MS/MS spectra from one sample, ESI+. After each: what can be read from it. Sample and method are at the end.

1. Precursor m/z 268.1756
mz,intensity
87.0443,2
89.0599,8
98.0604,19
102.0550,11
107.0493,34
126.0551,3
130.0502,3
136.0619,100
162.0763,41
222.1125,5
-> By mass alone: 136.0619 C5H6N5+, 89.0599 C4H9O2+. Possible markers: 136.0619 (protonated adenine). Retention 35 s.

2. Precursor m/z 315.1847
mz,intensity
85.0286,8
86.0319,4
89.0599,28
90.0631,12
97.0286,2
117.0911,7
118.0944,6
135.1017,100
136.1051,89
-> Likely formula C12H24O8 ([M+NH4]+, ion C12H28NO8+). Class: Organooxygen compounds. The selected precursor is its M+1 isotope peak. Retention 40 s.

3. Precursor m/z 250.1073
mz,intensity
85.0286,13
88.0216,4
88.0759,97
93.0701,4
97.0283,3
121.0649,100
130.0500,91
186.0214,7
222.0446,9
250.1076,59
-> Ion formula probably C13H16NO4+. Another ion of the same compound would help confirm this. Retention 41 s.
Annotated peaks: m/z 85.0286 C4H5O2+; m/z 88.0759 C4H10NO+; m/z 121.0649 C8H9O+; m/z 130.0500 C5H8NO3+; m/z 250.1076 C13H16NO4+ (precursor)

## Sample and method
Organism: Cucumis melo
Acquired on: Q Exactive
Preparation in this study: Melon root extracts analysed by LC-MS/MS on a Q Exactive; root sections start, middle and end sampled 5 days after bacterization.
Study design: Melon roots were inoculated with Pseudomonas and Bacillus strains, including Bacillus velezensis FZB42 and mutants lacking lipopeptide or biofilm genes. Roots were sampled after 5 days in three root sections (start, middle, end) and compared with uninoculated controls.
Sample: material: root, middle section; treatment: uninoculated control; time: 5 days
Project: bacterized roots
Repository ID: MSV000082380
